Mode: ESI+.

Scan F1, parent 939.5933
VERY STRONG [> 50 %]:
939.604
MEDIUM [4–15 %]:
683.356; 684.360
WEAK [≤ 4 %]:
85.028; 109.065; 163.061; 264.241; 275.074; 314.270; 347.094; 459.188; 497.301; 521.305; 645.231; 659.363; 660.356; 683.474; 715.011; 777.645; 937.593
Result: Probably PI 42:6, C51H87O13P, as [M+H]+. A better scan would help confirm this. RT 941 s.
Annotated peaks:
939.604 = C51H88O13P+ precursor
684.360 = C35H57O11P+•
683.356 = C35H56O11P+
347.094 = C14H19O10+
275.074 = C11H15O8+
163.061 = C6H11O5+
109.065 = C7H9O+
85.028 = C4H5O2+

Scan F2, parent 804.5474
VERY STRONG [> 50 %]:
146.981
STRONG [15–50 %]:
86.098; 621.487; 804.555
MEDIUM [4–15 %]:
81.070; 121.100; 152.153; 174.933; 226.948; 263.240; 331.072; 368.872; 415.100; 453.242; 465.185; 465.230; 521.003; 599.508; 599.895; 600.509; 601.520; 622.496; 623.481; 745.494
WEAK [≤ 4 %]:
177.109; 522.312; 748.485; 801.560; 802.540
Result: Ion C44H80NNaO8P+, likely [M+Na]+ of C44H80NO8P; structure open. Class: Glycerophospholipids. RT 949 s.
Annotated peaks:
804.555 = C44H80NNaO8P+ precursor
453.242 = C24H38O6P+
146.981 = C2H5NaO4P+
81.070 = C6H9+

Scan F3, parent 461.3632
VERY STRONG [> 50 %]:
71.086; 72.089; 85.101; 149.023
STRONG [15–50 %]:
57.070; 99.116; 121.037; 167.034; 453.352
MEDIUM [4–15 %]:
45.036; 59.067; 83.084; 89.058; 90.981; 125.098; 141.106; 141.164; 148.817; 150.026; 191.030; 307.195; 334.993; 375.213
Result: Ion formula probably C29H49O4+. A better scan would help confirm this. RT 947 s.
Annotated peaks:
167.034 = C8H7O4+
149.023 = C8H5O3+
141.164 = C10H21+
99.116 = C7H15+
85.101 = C6H13+
71.086 = C5H11+
57.070 = C4H9+

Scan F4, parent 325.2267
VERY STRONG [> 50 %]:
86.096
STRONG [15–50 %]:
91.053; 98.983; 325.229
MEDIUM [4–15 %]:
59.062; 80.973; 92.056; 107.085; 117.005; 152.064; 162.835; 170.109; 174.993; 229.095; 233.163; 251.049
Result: Likely Denatonium, CC[N+](CC)(CC(=O)Nc1c(C)cccc1C)Cc1ccccc1 (C21H29N2O, [M]+). Class: Carboxylic acids and derivatives. RT 943 s.
Ranked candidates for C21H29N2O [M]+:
Denatonium, CC[N+](CC)(CC(=O)Nc1c(C)cccc1C)Cc1ccccc1 0.86
not listed 0.14
Annotated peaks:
325.229 = C21H29N2O+ precursor
233.163 = C14H21N2O+ (loss of C7H8)
107.085 = C8H11+ (piece *c1c(C)cccc1C)
91.053 = C7H7+ benzyl/tropylium
86.096 = C5H12N+

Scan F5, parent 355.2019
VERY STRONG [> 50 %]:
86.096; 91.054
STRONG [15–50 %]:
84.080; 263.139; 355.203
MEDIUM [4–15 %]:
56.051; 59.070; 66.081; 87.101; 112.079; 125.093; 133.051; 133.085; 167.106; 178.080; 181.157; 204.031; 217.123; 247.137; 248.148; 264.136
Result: Ion formula probably C21H27N2O3+. A better scan would help confirm this. RT 940 s.
Annotated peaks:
355.203 = C21H27N2O3+ precursor
263.139 = C14H19N2O3+ (loss of C7H8)
217.123 = C14H17O2+ (loss of C7H10N2O)
181.157 = C12H21O+ (loss of C9H6N2O2)
167.106 = C10H15O2+ (loss of C11H12N2O)
133.051 = C8H7NO+•
91.054 = C7H7+
86.096 = C5H12N+
84.080 = C5H10N+
56.051 = C3H6N+

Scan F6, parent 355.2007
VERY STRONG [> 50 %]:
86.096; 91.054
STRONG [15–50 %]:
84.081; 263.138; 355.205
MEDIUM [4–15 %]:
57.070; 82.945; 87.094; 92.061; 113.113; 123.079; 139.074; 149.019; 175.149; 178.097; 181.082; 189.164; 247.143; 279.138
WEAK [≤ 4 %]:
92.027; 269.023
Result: Composition C21H27N2O3+; not identified further. A better scan would help confirm this. RT 954 s.
Annotated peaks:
355.205 = C21H27N2O3+ precursor
279.138 = C19H19O2+ (loss of C2H8N2O)
263.138 = C14H19N2O3+ (loss of C7H8)
247.143 = C14H19N2O2+ (loss of C7H8O)
189.164 = C14H21+ (loss of C7H6N2O3)
139.074 = C8H11O2+
91.054 = C7H7+
86.096 = C5H12N+
84.081 = C5H10N+
57.070 = C4H9+

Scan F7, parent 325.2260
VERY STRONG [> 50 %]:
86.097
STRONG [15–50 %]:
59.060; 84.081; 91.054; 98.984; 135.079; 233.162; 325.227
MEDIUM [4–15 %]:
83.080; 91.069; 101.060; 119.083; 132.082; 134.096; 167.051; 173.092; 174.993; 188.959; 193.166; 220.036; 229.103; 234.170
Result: Composition C21H29N2O+; not identified further. A better scan would help confirm this. RT 956 s.
Annotated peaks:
325.227 = C21H29N2O+ precursor
134.096 = C9H12N+ (loss of C12H17NO)
132.082 = C9H10N+ (loss of C12H19NO)
91.054 = C7H7+
86.097 = C5H12N+
84.081 = C5H10N+
59.060 = C2H7N2+

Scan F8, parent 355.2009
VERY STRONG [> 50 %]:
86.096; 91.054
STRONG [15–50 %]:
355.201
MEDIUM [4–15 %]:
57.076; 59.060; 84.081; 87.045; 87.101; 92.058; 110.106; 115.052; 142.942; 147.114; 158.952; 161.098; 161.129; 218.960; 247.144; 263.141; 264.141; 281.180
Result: Composition C21H27N2O3+; not identified further. A better scan would help confirm this. RT 940 s.
Annotated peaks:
355.201 = C21H27N2O3+ precursor
263.141 = C19H19O+ (loss of C2H8N2O2)
247.144 = C14H19N2O2+ (loss of C7H8O)
161.129 = C7H17N2O2+ (loss of C14H10O)
91.054 = C7H7+
87.045 = C4H7O2+
86.096 = C5H12N+
84.081 = C5H10N+
59.060 = C2H7N2+

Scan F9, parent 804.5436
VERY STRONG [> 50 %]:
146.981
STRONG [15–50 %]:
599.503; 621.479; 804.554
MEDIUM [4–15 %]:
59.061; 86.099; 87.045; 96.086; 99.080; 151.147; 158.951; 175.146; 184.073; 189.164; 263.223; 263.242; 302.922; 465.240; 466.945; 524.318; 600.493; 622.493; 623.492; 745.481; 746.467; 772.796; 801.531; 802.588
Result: Probably PC 36:4, C44H80NO8P, as [M+Na]+. A better scan would help confirm this. RT 953 s.
Annotated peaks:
804.554 = C44H80NNaO8P+ precursor
746.467 = C40H70NNaO8P+ (loss of C4H10)
745.481 = C41H71NaO8P+ (loss of C3H9N)
263.223 = C14H31O4+
189.164 = C14H21+
151.147 = C11H19+
146.981 = C2H5NaO4P+
99.080 = C6H11O+
87.045 = C4H7O2+

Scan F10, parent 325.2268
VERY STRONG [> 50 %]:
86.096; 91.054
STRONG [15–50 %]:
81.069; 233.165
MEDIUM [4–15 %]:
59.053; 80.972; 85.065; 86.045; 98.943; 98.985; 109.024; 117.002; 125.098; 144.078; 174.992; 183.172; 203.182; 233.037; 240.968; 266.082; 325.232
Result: Likely Denatonium, CC[N+](CC)(CC(=O)Nc1c(C)cccc1C)Cc1ccccc1 (C21H29N2O, [M]+). Class: Carboxylic acids and derivatives. RT 949 s.
Ranked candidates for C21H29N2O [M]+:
Denatonium, CC[N+](CC)(CC(=O)Nc1c(C)cccc1C)Cc1ccccc1 0.83
not listed 0.17
Annotated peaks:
233.165 = C14H21N2O+ (loss of C7H8)
91.054 = C7H7+ benzyl/tropylium
86.096 = C5H12N+
85.065 = C5H9O+
81.069 = C6H9+

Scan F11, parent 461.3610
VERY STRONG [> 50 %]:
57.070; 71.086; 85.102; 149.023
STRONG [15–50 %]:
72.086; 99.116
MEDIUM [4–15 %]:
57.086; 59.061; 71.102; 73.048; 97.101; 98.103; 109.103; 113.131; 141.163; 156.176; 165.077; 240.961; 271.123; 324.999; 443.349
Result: Tentatively CC(C)CCCCCCCCOC(=O)c1ccccc1C(=O)OCCCCCCCC(C)C or a related isomer (C29H48O4, [M+H]+). Class: Benzene and substituted derivatives. RT 961 s.
Ranked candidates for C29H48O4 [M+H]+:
CC(C)CCCCCCCCOC(=O)c1ccccc1C(=O)OCCCCCCCC(C)C 0.16
1-O-decyl 2-O-undecyl benzene-1,2-dicarboxylate, CCCCCCCCCCCOC(=O)c1ccccc1C(=O)OCCCCCCCCCC 0.08
CC(C)CCCCCCCCCCOC(=O)c1ccccc1C(=O)OCCCCCC(C)C 0.05
1-O-decyl 2-O-(9-methyldecyl) benzene-1,2-dicarboxylate, CCCCCCCCCCOC(=O)c1ccccc1C(=O)OCCCCCCCCC(C)C 0.04
2-O-(8-methylnonyl) 1-O-undecyl benzene-1,2-dicarboxylate, CCCCCCCCCCCOC(=O)c1ccccc1C(=O)OCCCCCCCC(C)C 0.03
not listed 0.64
Annotated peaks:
443.349 = C29H47O3+ (loss of H2O)
149.023 = C8H5O3+
141.163 = C10H21+
99.116 = C7H15+
97.101 = C7H13+
85.102 = C6H13+
71.086 = C5H11+
57.070 = C4H9+

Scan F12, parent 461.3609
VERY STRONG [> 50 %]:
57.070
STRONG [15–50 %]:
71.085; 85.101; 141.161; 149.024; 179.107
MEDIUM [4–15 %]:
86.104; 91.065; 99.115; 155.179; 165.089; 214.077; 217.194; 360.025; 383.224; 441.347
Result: Tentatively CC(C)CCCCCCCCOC(=O)c1ccccc1C(=O)OCCCCCCCC(C)C or a related isomer (C29H48O4, [M+H]+). Class: Benzene and substituted derivatives. RT 946 s.
Ranked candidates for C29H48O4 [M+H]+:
CC(C)CCCCCCCCOC(=O)c1ccccc1C(=O)OCCCCCCCC(C)C 0.15
1-O-decyl 2-O-undecyl benzene-1,2-dicarboxylate, CCCCCCCCCCCOC(=O)c1ccccc1C(=O)OCCCCCCCCCC 0.08
CC(C)CCCCCCCCCCOC(=O)c1ccccc1C(=O)OCCCCCC(C)C 0.05
1-O-decyl 2-O-(9-methyldecyl) benzene-1,2-dicarboxylate, CCCCCCCCCCOC(=O)c1ccccc1C(=O)OCCCCCCCCC(C)C 0.04
2-O-(8-methylnonyl) 1-O-undecyl benzene-1,2-dicarboxylate, CCCCCCCCCCCOC(=O)c1ccccc1C(=O)OCCCCCCCC(C)C 0.03
not listed 0.65
Annotated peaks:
217.194 = C16H25+
179.107 = C11H15O2+
155.179 = C11H23+
149.024 = C8H5O3+
85.101 = C6H13+
71.085 = C5H11+
57.070 = C4H9+

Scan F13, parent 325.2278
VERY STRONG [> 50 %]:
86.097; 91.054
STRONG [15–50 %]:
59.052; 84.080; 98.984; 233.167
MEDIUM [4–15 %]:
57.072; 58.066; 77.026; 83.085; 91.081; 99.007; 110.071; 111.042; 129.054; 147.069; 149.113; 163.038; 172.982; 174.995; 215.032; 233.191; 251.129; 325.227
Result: Likely Denatonium, CC[N+](CC)(CC(=O)Nc1c(C)cccc1C)Cc1ccccc1 (C21H29N2O, [M]+). Class: Carboxylic acids and derivatives. RT 938 s.
Ranked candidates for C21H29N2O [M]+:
Denatonium, CC[N+](CC)(CC(=O)Nc1c(C)cccc1C)Cc1ccccc1 0.85
not listed 0.15
Annotated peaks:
325.227 = C21H29N2O+ precursor
233.191 = C16H25O+ (loss of C5H4N2)
91.054 = C7H7+ benzyl/tropylium
86.097 = C5H12N+
84.080 = C5H10N+
83.085 = C6H11+
58.066 = C3H8N+

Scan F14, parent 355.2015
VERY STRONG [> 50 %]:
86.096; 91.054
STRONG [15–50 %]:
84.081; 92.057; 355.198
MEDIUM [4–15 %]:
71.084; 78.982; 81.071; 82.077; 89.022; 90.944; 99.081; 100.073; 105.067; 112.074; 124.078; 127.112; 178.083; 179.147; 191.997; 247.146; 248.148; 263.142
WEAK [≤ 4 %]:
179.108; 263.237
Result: Ion formula probably C21H27N2O3+. A better scan would help confirm this. RT 953 s.
Annotated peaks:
355.198 = C21H27N2O3+ precursor
263.142 = C19H19O+ (loss of C2H8N2O2)
247.146 = C19H19+ (loss of C2H8N2O3)
127.112 = C8H15O+
105.067 = C3H9N2O2+
99.081 = C6H11O+
91.054 = C7H7+
86.096 = C5H12N+
84.081 = C5H10N+

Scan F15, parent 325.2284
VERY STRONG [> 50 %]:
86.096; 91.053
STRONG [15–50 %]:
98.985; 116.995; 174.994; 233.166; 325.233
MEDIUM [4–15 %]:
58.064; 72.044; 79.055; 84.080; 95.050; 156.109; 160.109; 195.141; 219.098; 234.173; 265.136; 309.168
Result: Likely Denatonium, CC[N+](CC)(CC(=O)Nc1c(C)cccc1C)Cc1ccccc1 (C21H29N2O, [M]+). Class: Carboxylic acids and derivatives. RT 955 s.
Ranked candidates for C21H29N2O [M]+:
Denatonium, CC[N+](CC)(CC(=O)Nc1c(C)cccc1C)Cc1ccccc1 0.86
not listed 0.14
Annotated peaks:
233.166 = C14H21N2O+ (loss of C7H8)
95.050 = C6H7O+
91.053 = C7H7+ benzyl/tropylium
86.096 = C5H12N+
84.080 = C5H10N+
79.055 = C6H7+ (piece *c1ccccc1)
72.044 = C3H6NO+
58.064 = C3H8N+

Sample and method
Organism or sample type: Nepenthes x ventrata
Mass spectrometer: Bruker Daltonics maXis series
Time: 72 h
Extract: non-polar (MTBE)
Material: leaf blade
Method: diluted 1:10 injection, positive mode
Treatment: fed Drosophila melanogaster
Project: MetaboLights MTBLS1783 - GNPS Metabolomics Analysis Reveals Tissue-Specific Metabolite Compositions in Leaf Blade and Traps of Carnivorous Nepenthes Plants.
Tags: GNPS Metabolomics MetaboLights
Accession: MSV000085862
